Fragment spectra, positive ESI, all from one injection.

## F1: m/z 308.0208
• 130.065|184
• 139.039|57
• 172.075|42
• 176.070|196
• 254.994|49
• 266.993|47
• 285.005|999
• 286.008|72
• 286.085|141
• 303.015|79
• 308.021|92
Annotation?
Fragments with one fitting formula: 139.039 C7H7O3+, 130.065 C9H8N+. No formula scored well. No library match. Observed at 2.8 min.

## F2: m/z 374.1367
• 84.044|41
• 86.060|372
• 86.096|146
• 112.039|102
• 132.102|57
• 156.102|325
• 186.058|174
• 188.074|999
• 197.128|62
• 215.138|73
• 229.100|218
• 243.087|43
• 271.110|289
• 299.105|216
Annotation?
Ion C15H24N3O6S+, likely [M+H]+ of C15H23N3O6S; structure open. Class: Carboxylic acids and derivatives. Observed at 2.9 min.
Peaks:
84.044 C4H6NO+
86.060 C4H8NO+
86.096 C5H12N+
112.039 C5H6NO2+
132.102 C6H14NO2+
156.102 C8H14NO2+
186.058 C8H12NO2S+
188.074 C8H14NO2S+
197.128 C10H17N2O2+
215.138 C10H19N2O3+
229.100 C10H17N2O2S+
271.110 C12H19N2O3S+
299.105 C13H19N2O4S+ (C2H5NO2 lost)

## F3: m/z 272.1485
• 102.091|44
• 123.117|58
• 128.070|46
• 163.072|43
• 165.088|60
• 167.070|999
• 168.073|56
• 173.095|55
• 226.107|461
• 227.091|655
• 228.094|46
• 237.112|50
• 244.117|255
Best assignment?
Ion formula probably C13H22NO5+. Observed at 2.8 min.
Peaks:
123.117 C9H15+
167.070 C9H11O3+
173.095 C12H13O+ (CH9NO4 lost)
226.107 C11H16NO4+ (C2H6O lost)
227.091 C11H15O5+ (C2H7N lost)
237.112 C13H17O4+ (H2O + NH3 lost)
244.117 C11H18NO5+ (C2H4 lost)

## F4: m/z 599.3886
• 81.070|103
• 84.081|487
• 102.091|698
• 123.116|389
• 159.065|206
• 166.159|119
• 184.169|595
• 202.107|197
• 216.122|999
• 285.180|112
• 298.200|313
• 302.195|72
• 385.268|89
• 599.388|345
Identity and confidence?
Ion formula probably C31H55N2O9+. Observed at 2.9 min.
Peaks:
81.070 C6H9+
84.081 C5H10N+
102.091 C5H12NO+
123.116 C9H15+
159.065 C7H11O4+
166.159 C11H20N+
184.169 C11H22NO+
202.107 C9H16NO4+
216.122 C10H18NO4+
285.180 C14H25N2O4+
298.200 C16H28NO4+
302.195 C15H28NO5+
385.268 C20H37N2O5+
599.388 C31H55N2O9+ precursor

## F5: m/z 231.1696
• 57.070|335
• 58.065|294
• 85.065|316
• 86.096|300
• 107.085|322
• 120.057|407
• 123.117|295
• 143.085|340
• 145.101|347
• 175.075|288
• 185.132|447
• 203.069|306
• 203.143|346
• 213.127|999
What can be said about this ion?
Ion formula probably C11H23N2O3+. A better scan would help confirm this. Observed at 2.9 min.
Peaks:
57.070 C4H9+
58.065 C3H8N+
85.065 C5H9O+
86.096 C5H12N+
107.085 C8H11+
120.057 C8H8O+•
123.117 C9H15+

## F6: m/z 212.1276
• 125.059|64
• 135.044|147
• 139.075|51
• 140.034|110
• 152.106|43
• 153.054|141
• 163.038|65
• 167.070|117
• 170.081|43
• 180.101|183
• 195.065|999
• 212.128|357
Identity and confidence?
Ion C11H18NO3+, likely [M+H]+ of C11H17NO3; structure open. Observed at 2.9 min.

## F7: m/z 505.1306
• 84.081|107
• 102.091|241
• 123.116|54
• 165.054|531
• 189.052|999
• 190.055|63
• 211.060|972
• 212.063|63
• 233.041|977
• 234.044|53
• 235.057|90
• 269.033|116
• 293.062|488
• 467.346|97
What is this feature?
Fragments with one fitting formula: 123.116 C9H15+, 102.091 C5H12NO+, 84.081 C5H10N+. No formula scored well. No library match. Observed at 2.8 min.

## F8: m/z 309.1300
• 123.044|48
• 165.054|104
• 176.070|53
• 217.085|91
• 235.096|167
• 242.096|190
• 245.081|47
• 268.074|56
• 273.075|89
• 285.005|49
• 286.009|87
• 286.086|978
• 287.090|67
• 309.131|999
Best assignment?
Ion formula probably C14H22NaO6+. Another ion of the same compound would help confirm this. Observed at 2.9 min.

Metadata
Sample origin: Alternaria
Mass spectrometer: Q Exactive
Method: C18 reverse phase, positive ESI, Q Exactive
Extract: ethyl acetate
Material: fungal culture extract
Time: 3 weeks
Project: Chemical and Genetic Fungal Diversity
Accession: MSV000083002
